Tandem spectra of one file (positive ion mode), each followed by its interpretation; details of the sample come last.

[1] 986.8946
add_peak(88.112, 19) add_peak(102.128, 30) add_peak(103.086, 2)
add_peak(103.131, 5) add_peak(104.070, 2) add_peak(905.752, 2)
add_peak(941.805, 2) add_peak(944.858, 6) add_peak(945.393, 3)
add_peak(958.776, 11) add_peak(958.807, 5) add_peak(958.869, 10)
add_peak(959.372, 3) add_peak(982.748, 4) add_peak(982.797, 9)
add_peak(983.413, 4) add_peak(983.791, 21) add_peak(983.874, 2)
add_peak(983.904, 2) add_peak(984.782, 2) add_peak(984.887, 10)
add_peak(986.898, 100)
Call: Low-mass fragments fit 104.070 C4H10NO2+, 103.086 C4H11N2O+, 102.128 C6H16N+, 88.112 C5H14N+. RT = 10.5 min

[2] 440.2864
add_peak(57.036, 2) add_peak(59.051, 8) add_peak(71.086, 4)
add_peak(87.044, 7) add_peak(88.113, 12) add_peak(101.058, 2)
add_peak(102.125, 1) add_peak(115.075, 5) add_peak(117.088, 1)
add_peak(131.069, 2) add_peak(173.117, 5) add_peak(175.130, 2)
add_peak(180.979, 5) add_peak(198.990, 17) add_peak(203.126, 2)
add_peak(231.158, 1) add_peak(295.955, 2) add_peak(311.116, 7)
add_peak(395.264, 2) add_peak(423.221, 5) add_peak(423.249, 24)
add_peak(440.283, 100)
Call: Low-mass fragments fit 88.113 C5H14N+, 87.044 C4H7O2+. RT = 12.2 min

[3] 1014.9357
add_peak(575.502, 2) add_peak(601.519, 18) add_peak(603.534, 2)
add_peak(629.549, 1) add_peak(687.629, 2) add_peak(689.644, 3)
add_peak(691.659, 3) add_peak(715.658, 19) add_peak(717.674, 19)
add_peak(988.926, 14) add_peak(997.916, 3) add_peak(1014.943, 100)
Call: Tentative composition C65H124NO6+. RT = 11.8 min.
Peaks:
- 1014.943: precursor
- 997.916: C65H121O6+ (NH3 lost)
- 988.926: C63H122NO6+ (C2H2 lost)
- 717.674: C47H89O4+
- 715.658: C47H87O4+
- 691.659: C45H87O4+
- 689.644: C45H85O4+
- 687.629: C45H83O4+
- 629.549: C41H73O4+
- 603.534: C39H71O4+
- 601.519: C39H69O4+
- 575.502: C37H67O4+

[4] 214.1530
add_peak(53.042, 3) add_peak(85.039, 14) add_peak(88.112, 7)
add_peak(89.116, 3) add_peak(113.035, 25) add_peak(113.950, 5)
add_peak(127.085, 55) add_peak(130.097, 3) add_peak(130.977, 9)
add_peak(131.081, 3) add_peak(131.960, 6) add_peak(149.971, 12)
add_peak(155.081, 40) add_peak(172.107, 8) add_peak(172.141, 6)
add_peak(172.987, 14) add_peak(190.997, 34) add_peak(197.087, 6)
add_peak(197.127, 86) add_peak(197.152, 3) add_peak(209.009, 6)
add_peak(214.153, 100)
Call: C10H20N3O2+; most likely C10H19N3O2 as [M+H]+. No structure assigned. RT = 13.9 min.
Peaks:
- 214.153: precursor
- 197.127: C10H17N2O2+ (NH3 lost)
- 172.107: C7H14N3O2+ (C3H6 lost)
- 155.081: C7H11N2O2+ (C3H9N lost)
- 127.085: C6H11N2O+ (C4H9NO lost)
- 113.035: C4H5N2O2+ (C6H15N lost)
- 88.112: C5H14N+ (C5H6N2O2 lost)
- 85.039: C3H5N2O+ (C7H15NO lost)

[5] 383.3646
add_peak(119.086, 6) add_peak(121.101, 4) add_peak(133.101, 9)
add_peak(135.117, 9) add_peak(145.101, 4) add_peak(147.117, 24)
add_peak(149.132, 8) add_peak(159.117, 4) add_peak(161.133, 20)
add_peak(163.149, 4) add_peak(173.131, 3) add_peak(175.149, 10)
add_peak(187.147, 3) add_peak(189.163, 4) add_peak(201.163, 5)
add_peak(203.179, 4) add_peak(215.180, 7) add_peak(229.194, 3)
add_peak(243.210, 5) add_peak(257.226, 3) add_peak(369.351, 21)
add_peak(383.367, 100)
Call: Composition C28H47+; not identified further. Class: Steroids and steroid derivatives. RT = 10.7 min.
Peaks:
- 383.367: precursor
- 369.351: C27H45+ (CH2 lost)
- 257.226: C19H29+ (C9H18 lost)
- 243.210: C18H27+ (C10H20 lost)
- 229.194: C17H25+ (C11H22 lost)
- 215.180: C16H23+ (C12H24 lost)
- 203.179: C15H23+ (C13H24 lost)
- 201.163: C15H21+ (C13H26 lost)
- 189.163: C14H21+ (C14H26 lost)
- 187.147: C14H19+ (C14H28 lost)
- 175.149: C13H19+
- 173.131: C13H17+
- 163.149: C12H19+
- 161.133: C12H17+
- 159.117: C12H15+
- 149.132: C11H17+
- 147.117: C11H15+
- 145.101: C11H13+
- 135.117: C10H15+
- 133.101: C10H13+
- 121.101: C9H13+
- 119.086: C9H11+
Candidates, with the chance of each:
- Campesterol, CC(C)C(C)CCC(C)C1CCC2C3CC=C4CC(O)CCC4(C)C3CCC12C as [M+H-H2O]+: 0.30
- 6alpha-hydroxycampestanol, CC(C)C(C)CCC(C)C1CCC2C3CC(O)C4CC(O)CCC4(C)C3CCC12C as [M+H-2H2O]+: 0.04
- other: 0.66

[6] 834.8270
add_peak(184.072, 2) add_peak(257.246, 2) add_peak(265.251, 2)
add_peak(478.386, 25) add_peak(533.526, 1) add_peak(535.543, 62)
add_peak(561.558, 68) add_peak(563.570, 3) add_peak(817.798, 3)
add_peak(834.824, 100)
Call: Tentative composition C54H108NO4+. RT = 11.5 min.
Peaks:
- 834.824: precursor
- 561.558: C38H73O2+
- 535.543: C36H71O2+

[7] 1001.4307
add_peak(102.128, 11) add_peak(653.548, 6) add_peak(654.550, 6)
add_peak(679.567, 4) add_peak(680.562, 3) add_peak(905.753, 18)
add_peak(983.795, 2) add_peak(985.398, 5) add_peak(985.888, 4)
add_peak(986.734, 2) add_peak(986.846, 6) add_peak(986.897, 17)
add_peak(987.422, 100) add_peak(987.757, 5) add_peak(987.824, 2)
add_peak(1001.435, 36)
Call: Tentative composition C72H53N6+. RT = 10.5 min

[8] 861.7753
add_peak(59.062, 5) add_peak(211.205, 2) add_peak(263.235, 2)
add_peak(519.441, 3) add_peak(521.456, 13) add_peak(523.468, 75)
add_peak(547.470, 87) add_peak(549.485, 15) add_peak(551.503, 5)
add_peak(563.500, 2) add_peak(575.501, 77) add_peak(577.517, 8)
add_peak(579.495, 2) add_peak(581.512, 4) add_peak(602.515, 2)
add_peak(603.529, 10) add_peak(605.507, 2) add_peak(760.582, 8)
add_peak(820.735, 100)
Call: Tentative composition C54H102NO6+. The selected precursor is its M+1 isotope peak. RT = 10.2 min

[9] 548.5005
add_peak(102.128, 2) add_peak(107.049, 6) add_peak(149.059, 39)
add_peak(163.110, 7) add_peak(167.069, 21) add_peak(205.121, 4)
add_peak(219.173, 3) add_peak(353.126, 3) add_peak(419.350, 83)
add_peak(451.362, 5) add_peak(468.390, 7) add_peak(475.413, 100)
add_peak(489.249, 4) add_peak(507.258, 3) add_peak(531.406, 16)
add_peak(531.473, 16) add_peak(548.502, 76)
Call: [M+NH4]+ of C35H62O3; probably Irganox 1076, CCCCCCCCCCCCCCCCCCOC(=O)CCc1cc(C(C)(C)C)c(O)c(C(C)(C)C)c1 or a near isomer. RT = 17.5 min.
Peaks:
- 548.502: precursor
- 531.473: C35H63O3+ (NH3 lost)
- 475.413: C31H55O3+ (C4H11N lost)
- 419.350: C27H47O3+ (C8H19N lost)
- 167.069: C9H11O3+
- 149.059: C9H9O2+
- 107.049: C7H7O+
Candidates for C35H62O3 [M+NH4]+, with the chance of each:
- Irganox 1076, CCCCCCCCCCCCCCCCCCOC(=O)CCc1cc(C(C)(C)C)c(O)c(C(C)(C)C)c1: 0.76
- octadecyl 3-(2,3-ditert-butyl-4-hydroxyphenyl)propanoate, CCCCCCCCCCCCCCCCCCOC(=O)CCc1ccc(O)c(C(C)(C)C)c1C(C)(C)C: 0.03
- other: 0.21

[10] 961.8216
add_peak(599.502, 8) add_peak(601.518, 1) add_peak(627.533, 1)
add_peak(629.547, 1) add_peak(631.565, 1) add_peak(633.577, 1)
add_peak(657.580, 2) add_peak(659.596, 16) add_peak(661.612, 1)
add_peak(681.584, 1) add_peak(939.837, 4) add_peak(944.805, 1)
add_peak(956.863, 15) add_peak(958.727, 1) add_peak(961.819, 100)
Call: Tentative composition C61H110NaO6+. RT = 11.0 min

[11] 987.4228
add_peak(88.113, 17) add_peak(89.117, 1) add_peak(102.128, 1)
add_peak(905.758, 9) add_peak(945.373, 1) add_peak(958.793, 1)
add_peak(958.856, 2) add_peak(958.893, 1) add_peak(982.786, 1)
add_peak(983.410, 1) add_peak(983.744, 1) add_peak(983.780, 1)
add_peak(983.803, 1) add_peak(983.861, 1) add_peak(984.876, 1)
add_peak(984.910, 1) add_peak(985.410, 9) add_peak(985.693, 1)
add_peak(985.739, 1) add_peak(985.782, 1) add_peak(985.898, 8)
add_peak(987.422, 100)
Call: Low-mass fragments fit 102.128 C6H16N+, 88.113 C5H14N+. RT = 10.5 min

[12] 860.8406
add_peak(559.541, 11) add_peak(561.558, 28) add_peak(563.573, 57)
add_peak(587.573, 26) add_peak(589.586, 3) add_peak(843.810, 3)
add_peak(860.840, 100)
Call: Tentative composition C56H110NO4+. RT = 11.5 min.
Peaks:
- 860.840: precursor
- 843.810: C56H107O4+ (NH3 lost)
- 587.573: C40H75O2+
- 563.573: C38H75O2+
- 561.558: C38H73O2+
- 559.541: C38H71O2+
Candidates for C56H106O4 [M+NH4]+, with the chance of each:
- CCCCCC=CCC=CCCCCCCCC(=O)OCCCCCCCCCCCCCCCCCCCCCCCCCCCCCCCCCCCCCC(=O)O: 0.48
- other: 0.52

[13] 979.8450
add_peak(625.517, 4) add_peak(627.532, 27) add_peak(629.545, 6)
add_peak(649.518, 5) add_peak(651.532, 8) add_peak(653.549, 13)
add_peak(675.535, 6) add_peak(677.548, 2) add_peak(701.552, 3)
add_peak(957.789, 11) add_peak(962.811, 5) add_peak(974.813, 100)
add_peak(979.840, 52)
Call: Tentative composition C62H111N2O6+. This ion alone may not settle the call. RT = 10.4 min

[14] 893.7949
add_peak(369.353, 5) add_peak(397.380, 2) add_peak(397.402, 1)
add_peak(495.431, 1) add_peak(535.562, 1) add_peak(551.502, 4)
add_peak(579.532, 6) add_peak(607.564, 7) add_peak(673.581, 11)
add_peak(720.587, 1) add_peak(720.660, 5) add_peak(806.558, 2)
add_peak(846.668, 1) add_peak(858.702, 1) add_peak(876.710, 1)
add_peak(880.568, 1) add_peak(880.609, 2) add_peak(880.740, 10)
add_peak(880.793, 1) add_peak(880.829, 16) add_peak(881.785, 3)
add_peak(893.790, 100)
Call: Composition C57H106NaO5+; not identified further. This ion alone may not settle the call. RT = 11.1 min

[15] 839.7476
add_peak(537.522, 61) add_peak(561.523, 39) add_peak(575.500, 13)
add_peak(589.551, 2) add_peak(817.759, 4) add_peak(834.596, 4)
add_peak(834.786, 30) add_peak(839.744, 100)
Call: Tentative composition C53H100NaO5+. RT = 10.8 min.
Peaks:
- 839.744: precursor
- 537.522: C35H69O3+

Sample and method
Source: Mus musculus
Time: 10 months
Treatment: maternal control diet plus BPA
Material: plasma
Dataset: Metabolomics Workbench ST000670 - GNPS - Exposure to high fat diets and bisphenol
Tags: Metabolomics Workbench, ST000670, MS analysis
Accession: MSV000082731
